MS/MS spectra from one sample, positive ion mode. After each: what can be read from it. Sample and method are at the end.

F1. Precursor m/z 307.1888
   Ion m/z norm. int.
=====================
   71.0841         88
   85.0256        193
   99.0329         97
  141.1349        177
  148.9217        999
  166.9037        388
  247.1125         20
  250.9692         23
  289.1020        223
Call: The ion is C18H27O4+. A better scan would help confirm this. Much of the strong signal is not assigned to this ion. RT = 45.3 min

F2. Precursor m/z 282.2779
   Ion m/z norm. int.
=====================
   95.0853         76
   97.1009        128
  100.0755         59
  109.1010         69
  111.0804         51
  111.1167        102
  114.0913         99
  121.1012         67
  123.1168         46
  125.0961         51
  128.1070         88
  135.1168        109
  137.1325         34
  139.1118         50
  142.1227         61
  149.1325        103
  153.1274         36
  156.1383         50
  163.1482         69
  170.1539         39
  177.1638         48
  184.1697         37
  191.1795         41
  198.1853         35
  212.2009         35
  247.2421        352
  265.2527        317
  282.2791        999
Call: A weak lead: FA 18:1 amide, C18H35NO, [M+H]+. RT = 45.3 min.
Annotated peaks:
  95.0853 C7H11+
  97.1009 C7H13+
  100.0755 C5H10NO+
  109.1010 C8H13+
  111.0804 C7H11O+
  111.1167 C8H15+
  114.0913 C6H12NO+
  121.1012 C9H13+
  123.1168 C9H15+
  125.0961 C8H13O+
  128.1070 C7H14NO+
  135.1168 C10H15+
  137.1325 C10H17+
  139.1118 C9H15O+
  142.1227 C8H16NO+
  149.1325 C11H17+
  153.1274 C10H17O+
  156.1383 C9H18NO+
  170.1539 C10H20NO+
  184.1697 C11H22NO+
  198.1853 C12H24NO+
  212.2009 C13H26NO+
  247.2421 C18H31+
  265.2527 C18H33O+
  282.2791 C18H36NO+ (precursor)

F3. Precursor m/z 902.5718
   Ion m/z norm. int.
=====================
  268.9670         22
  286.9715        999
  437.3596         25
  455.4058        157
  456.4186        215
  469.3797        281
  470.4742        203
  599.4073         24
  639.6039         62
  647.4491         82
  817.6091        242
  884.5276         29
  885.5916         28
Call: Ion formula probably C47H85NO13P+. This ion alone may not settle the call. RT = 45.3 min

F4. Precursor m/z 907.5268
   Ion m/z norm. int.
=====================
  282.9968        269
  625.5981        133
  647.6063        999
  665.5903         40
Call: The ion is C47H81NaO13P+. This ion alone may not settle the call. RT = 45.4 min

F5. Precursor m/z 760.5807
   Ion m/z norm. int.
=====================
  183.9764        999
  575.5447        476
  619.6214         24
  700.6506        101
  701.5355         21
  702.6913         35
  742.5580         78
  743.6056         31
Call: Ion formula probably C42H83NO8P+. RT = 45.4 min

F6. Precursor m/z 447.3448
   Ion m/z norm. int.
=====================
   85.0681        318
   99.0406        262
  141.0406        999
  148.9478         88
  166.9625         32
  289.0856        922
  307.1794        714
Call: Ion formula probably C28H47O4+. A better scan would help confirm this. Much of the strong signal is not assigned to this ion. RT = 45.4 min

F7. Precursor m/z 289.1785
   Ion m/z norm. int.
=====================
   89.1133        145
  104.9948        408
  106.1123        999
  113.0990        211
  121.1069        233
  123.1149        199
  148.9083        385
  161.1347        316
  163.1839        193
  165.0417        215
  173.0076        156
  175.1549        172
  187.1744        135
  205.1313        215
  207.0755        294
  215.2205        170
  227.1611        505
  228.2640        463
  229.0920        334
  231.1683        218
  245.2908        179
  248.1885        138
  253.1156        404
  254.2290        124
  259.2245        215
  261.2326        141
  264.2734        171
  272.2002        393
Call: Ion formula probably C18H25O3+. A better scan would help confirm this. Much of the strong signal is not assigned to this ion. RT = 45.5 min

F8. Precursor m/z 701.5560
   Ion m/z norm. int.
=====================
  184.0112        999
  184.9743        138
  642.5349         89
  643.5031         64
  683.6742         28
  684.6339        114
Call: The ion is C39H78N2O6P+. A better scan would help confirm this. RT = 45.6 min

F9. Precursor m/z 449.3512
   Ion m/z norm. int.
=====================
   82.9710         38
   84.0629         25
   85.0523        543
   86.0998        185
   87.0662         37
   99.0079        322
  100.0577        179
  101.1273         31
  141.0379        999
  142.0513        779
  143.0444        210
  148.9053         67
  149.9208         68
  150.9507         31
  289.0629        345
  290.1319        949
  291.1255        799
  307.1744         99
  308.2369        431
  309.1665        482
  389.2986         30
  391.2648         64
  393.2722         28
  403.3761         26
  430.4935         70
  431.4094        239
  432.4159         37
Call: Fragments with one fitting formula: 143.0444 C5H7N2O3+, 99.0079 C4H3O3+. Formula: undetermined. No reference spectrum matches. RT = 45.7 min

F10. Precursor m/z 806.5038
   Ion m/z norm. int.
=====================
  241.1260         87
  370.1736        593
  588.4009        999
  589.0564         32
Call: Likely formula C48H69N3O6 ([M+Na]+, ion C48H69N3NaO6+). Likely class: Benzene and substituted derivatives. A better scan would help confirm this. RT = 45.7 min.
Annotated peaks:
  370.1736 C18H25N3NaO4+
Candidates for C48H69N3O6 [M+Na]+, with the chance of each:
  Irganox 3114, CC(C)(C)c1cc(Cn2c(=O)n(Cc3cc(C(C)(C)C)c(O)c(C(C)(C)C)c3)c(=O)n(Cc3cc(C(C)(C)C)c(O)c(C(C)(C)C)c3)c2=O)cc(C(C)(C)C)c1O: 30%
  not listed: 70%

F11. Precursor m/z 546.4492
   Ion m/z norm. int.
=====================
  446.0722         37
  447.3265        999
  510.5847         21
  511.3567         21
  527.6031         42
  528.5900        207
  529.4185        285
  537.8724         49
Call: Ion formula probably C34H60NO4+. A better scan would help confirm this. Much of the strong signal is not assigned to this ion. RT = 45.8 min

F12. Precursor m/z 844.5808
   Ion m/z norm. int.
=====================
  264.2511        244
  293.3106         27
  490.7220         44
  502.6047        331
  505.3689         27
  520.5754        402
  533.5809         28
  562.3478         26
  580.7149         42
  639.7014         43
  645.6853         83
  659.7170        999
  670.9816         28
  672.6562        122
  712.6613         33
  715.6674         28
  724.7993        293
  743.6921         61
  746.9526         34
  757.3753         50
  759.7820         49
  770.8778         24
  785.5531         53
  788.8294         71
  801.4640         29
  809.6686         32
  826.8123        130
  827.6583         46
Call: Ion formula probably C49H83NO8P+. Much of the strong signal is not assigned to this ion. RT = 45.8 min

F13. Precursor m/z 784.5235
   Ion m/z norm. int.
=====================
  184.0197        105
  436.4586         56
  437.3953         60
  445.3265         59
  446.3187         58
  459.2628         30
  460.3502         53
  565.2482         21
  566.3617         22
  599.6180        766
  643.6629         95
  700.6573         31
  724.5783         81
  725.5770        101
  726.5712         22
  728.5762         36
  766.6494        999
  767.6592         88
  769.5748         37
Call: Ion formula probably C48H70N3O6+. This ion alone may not settle the call. Much of the strong signal is not assigned to this ion. RT = 45.8 min

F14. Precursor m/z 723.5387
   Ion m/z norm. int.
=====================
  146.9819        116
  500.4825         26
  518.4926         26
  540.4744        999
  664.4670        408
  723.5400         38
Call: A weak lead: SM 34:2;O2, C39H77N2O6P, [M+Na]+. RT = 45.8 min.
Annotated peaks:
  146.9819 C2H5NaO4P+
  540.4744 C34H63NNaO2+
  664.4670 C36H68NNaO6P+
  723.5400 C39H77N2NaO6P+ (precursor)

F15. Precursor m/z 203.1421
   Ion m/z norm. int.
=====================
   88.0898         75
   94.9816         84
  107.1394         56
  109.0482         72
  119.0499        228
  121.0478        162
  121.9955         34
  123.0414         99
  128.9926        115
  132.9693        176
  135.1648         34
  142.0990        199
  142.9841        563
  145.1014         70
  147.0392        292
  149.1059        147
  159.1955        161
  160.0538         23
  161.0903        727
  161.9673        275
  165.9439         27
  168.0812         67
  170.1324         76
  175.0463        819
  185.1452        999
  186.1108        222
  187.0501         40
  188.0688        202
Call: Fragments with one fitting formula: 145.1014 C11H13+. Formula: undetermined. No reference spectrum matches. RT = 45.9 min

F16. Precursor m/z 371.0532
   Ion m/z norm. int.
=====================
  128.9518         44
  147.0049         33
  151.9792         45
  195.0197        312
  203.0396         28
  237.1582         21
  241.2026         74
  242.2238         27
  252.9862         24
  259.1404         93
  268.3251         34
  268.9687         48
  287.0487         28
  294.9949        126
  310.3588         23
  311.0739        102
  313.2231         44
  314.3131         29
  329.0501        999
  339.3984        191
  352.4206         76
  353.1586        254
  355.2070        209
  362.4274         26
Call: Likely metal adduct ion. A better scan would help confirm this. RT = 46.1 min

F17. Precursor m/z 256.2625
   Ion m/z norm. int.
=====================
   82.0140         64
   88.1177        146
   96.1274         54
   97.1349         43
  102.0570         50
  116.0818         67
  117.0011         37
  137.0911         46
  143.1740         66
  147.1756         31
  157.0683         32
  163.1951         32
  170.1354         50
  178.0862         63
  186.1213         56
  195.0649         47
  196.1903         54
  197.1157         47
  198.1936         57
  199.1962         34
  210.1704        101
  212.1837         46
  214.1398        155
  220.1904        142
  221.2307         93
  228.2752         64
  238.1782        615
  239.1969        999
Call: Ion formula probably C16H34NO+. Much of the strong signal is not assigned to this ion. RT = 46.4 min

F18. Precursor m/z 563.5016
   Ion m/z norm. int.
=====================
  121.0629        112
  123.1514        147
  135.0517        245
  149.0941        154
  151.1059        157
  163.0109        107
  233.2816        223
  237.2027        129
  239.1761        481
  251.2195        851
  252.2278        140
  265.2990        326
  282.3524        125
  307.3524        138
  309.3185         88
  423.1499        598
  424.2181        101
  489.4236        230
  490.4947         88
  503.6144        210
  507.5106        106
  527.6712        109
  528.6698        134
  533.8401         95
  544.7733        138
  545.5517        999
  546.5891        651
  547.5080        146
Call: The ion is C36H67O4+. A better scan would help confirm this. Much of the strong signal is not assigned to this ion. RT = 46.4 min

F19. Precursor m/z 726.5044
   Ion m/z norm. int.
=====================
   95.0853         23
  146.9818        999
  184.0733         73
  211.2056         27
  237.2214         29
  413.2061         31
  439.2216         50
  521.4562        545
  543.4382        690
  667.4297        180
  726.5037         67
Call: Likely formula C38H74NO8P ([M+Na]+, ion C38H74NNaO8P+). Likely class: Glycerophospholipids. RT = 46.5 min.
Annotated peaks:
  146.9818 C2H5NaO4P+
  439.2216 C21H37NaO6P+
  521.4562 C33H61O4+
  667.4297 C35H65NaO8P+
  726.5037 C38H74NNaO8P+ (precursor)

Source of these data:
Sample origin: Homo sapiens
Instrument: LTQ Orbitrap Velos
Treatment: MERS-CoV delta16 mutant infection
Method: lipidomics, positive mode
Material: Calu-3 2B4 cells
Time: 12 hours
Data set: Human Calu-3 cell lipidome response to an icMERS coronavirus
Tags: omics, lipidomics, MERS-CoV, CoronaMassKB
